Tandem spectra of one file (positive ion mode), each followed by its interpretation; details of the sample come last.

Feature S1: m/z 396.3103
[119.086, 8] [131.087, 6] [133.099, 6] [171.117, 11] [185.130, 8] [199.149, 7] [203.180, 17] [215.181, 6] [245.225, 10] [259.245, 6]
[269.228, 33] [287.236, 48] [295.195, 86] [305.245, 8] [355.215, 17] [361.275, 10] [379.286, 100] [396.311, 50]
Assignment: Tentatively the lipid MG 20:4 (C23H38O4, [M+NH4]+). Confidence 0.64. tR 2.2 min.
Fragment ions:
- 119.086 C9H11+
- 171.117 C13H15+
- 203.180 C15H23+ (loss of C8H19NO4)
- 215.181 C16H23+ (loss of C7H19NO4)
- 245.225 C18H29+ (loss of C5H13NO4)
- 269.228 C20H29+ (loss of C3H13NO4)
- 287.236 C20H31O+ (loss of C3H11NO3)
- 361.275 C23H37O3+ (loss of H2O + NH3)
- 379.286 C23H39O4+ (loss of NH3)
- 396.311 C23H42NO4+ (precursor)

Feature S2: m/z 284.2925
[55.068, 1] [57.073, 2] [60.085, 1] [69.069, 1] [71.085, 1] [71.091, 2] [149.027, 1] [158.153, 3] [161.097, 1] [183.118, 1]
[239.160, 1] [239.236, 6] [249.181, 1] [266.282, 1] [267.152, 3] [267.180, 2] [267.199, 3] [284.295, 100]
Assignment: Best ion formula, uncertain: C18H38NO+. tR 2.2 min.

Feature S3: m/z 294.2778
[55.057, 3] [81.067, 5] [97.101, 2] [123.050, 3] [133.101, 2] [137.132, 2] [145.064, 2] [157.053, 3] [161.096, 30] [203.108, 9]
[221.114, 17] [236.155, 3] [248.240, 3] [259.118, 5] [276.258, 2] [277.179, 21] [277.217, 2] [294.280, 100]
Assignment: Small ions: 97.101 C7H13+. Formula: undetermined. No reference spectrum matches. tR 2.2 min.

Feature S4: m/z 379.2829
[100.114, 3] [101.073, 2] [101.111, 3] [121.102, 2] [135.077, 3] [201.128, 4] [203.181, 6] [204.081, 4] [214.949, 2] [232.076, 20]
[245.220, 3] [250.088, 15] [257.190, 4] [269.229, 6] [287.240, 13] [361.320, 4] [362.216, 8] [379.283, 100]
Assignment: Best ion formula, uncertain: C23H39O4+. A better scan would help confirm this. tR 2.2 min.

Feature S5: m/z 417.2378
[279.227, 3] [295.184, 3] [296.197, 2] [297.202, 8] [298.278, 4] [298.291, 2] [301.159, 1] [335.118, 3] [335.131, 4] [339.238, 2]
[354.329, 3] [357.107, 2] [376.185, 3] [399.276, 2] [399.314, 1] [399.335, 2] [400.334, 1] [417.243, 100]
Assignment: Formula: undetermined. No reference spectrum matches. tR 2.2 min.

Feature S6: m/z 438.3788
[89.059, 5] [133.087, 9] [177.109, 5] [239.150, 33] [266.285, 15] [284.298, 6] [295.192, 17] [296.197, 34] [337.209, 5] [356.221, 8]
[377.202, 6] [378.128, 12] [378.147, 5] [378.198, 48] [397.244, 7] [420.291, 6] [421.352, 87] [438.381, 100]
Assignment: Ion C23H52NO6+, likely [M+NH4]+ of C23H48O6; structure open. tR 2.2 min.

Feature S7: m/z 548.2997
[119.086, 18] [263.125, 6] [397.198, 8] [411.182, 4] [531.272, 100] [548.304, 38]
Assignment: Ion C33H42NO6+, likely [M+NH4]+ of C33H38O6; structure open. Confidence 0.90. tR 2.2 min.
Fragment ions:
- 119.086 C9H11+
- 397.198 C24H29O5+ (loss of C9H13NO)
- 531.272 C33H39O6+ (loss of NH3)
- 548.304 C33H42NO6+ (precursor)

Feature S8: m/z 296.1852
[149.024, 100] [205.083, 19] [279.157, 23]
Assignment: [M+NH4]+ of C16H22O4; probably Dibutyl phthalate, CCCCOC(=O)c1ccccc1C(=O)OCCCC or a near isomer. Confidence 0.90. tR 2.3 min.
Possible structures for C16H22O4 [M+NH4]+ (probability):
- Dibutyl phthalate, CCCCOC(=O)c1ccccc1C(=O)OCCCC, p=45%
- Diisobutyl phthalate, CC(C)COC(=O)c1ccccc1C(=O)OCC(C)C, p=3%
- other, p=52%
Fragment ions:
- 149.024 C8H5O3+ (loss of C8H21NO)

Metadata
Source: Mus musculus
This injection: material: dorsal root ganglia; strain: C57BL/6; time: 16 weeks of age; treatment: control diet
Project: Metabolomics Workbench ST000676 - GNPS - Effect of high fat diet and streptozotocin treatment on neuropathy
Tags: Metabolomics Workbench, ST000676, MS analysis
